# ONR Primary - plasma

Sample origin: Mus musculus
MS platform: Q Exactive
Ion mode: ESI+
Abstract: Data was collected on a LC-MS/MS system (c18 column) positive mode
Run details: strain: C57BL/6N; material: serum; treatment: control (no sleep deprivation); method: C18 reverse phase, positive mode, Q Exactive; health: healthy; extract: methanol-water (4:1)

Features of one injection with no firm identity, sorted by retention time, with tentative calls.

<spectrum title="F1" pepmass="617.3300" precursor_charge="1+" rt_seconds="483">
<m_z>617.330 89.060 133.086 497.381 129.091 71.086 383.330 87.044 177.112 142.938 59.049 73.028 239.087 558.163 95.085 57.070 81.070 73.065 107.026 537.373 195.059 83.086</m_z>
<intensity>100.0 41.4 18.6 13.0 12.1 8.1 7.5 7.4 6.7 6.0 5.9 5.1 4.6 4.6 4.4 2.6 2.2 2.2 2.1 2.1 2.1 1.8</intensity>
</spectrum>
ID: By mass alone: 129.091 C7H13O2+, 95.085 C7H11+, 89.060 C4H9O2+, 87.044 C4H7O2+, 81.070 C6H9+, 73.065 C4H9O+, 73.028 C3H5O2+, 71.086 C5H11+, 59.049 C3H7O+, 57.070 C4H9+. Often a marker: 89.060 (polyethylene glycol unit); isomers are possible.

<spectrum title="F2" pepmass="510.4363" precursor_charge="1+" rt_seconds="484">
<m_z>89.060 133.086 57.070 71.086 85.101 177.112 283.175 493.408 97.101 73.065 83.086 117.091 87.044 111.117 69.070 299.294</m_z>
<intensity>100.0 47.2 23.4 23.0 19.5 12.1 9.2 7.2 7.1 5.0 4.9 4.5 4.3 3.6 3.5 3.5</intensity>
<ion>"" "" "C4H9+" "C5H11+" "C6H13+" "" "C12H27O7+" "C27H57O7+" "C7H13+" "C4H9O+" "C6H11+" "C6H13O2+" "C4H7O2+" "" "" ""</ion>
</spectrum>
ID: [M+NH4]+ of C27H56O7; a weak lead is CCCCCCCCCCCCCCCOCCOCCOCCOCCOCCOCCO or something close to it. Class: Organooxygen compounds.
Possible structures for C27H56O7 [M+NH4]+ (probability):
CCCCCCCCCCCCCCCOCCOCCOCCOCCOCCOCCO 64%
not listed 36%

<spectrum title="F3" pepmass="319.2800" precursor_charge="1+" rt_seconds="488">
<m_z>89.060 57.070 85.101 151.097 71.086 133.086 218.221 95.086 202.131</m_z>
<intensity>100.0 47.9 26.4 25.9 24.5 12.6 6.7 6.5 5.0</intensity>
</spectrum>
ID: By mass alone: 95.086 C7H11+, 89.060 C4H9O2+, 85.101 C6H13+, 71.086 C5H11+, 57.070 C4H9+. Often a marker: 89.060 (polyethylene glycol unit); isomers are possible.

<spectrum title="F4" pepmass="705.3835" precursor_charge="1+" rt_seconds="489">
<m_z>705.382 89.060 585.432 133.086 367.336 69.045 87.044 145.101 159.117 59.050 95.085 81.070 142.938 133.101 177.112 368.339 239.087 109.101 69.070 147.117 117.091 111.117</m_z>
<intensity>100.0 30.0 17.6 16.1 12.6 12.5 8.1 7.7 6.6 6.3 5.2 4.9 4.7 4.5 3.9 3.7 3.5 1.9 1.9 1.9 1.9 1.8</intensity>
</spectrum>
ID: By mass alone: 159.117 C12H15+, 147.117 C11H15+, 145.101 C11H13+, 117.091 C6H13O2+, 111.117 C8H15+, 109.101 C8H13+, 95.085 C7H11+, 89.060 C4H9O2+, 87.044 C4H7O2+, 81.070 C6H9+, 69.070 C5H9+, 69.045 C3H5N2+, 59.050 C3H7O+. Often a marker: 89.060 (polyethylene glycol unit); isomers are possible.

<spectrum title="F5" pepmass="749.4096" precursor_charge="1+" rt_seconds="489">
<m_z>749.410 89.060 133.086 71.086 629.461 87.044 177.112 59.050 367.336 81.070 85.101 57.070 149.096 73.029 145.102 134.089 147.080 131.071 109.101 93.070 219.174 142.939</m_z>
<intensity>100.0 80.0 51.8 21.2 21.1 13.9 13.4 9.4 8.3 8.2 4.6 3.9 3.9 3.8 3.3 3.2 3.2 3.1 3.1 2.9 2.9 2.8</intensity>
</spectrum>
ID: Candidate ion formulas, none certain: C40H61O13+ (90% of fragment height). The first would be C40H60O13 as [M+H]+. Assuming C40H61O13+: assigned ions: 367.336 C27H43+, 177.112 C8H17O4+, 149.096 C10H13O+, 147.080 C10H11O+, 145.102 C11H13+, 89.060 C4H9O2+, 87.044 C4H7O2+, 85.101 C6H13+, 81.070 C6H9+, 73.029 C3H5O2+, 71.086 C5H11+, 59.050 C3H7O+, 57.070 C4H9+.

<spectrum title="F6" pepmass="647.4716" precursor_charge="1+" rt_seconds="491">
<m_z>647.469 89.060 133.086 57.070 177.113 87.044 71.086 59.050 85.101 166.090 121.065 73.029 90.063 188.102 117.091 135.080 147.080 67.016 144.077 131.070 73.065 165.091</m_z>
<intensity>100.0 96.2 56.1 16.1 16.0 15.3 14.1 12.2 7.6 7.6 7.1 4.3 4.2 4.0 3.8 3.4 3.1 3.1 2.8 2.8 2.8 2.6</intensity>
<ion>"C33H68NaO10+ precursor" "C4H9O2+" "" "C4H9+" "C8H17O4+" "C4H7O2+" "C5H11+" "C3H7O+" "C6H13+" "" "C8H9O+" "C3H5O2+" "" "" "" "" "" "" "" "" "" ""</ion>
</spectrum>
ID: Likely formula C33H68O10 ([M+Na]+, ion C33H68NaO10+). Class: Organooxygen compounds. This ion alone may not settle the call.

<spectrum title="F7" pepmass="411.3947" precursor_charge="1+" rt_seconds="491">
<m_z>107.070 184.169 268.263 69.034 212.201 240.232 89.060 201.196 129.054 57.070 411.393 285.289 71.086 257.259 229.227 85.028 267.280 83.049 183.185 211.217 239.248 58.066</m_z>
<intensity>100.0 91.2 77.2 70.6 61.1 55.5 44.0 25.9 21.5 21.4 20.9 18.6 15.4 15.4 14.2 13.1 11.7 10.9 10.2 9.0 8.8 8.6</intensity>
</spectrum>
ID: By mass alone: 129.054 C6H9O3+, 107.070 C4H11O3+, 89.060 C4H9O2+, 85.028 C4H5O2+, 83.049 C5H7O+, 71.086 C5H11+, 69.034 C4H5O+, 58.066 C3H8N+, 57.070 C4H9+. Often a marker: 89.060 (polyethylene glycol unit); isomers are possible.

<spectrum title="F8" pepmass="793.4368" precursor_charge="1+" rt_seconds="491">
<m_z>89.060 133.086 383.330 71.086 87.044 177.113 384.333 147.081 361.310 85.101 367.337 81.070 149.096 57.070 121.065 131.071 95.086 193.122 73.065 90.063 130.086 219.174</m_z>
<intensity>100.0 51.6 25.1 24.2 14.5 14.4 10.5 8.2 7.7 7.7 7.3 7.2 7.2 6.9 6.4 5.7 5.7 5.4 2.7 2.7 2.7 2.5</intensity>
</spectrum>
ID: By mass alone: 149.096 C10H13O+, 131.071 C6H11O3+, 121.065 C8H9O+, 95.086 C7H11+, 89.060 C4H9O2+, 87.044 C4H7O2+, 85.101 C6H13+, 81.070 C6H9+, 71.086 C5H11+, 57.070 C4H9+. Often a marker: 89.060 (polyethylene glycol unit); isomers are possible.
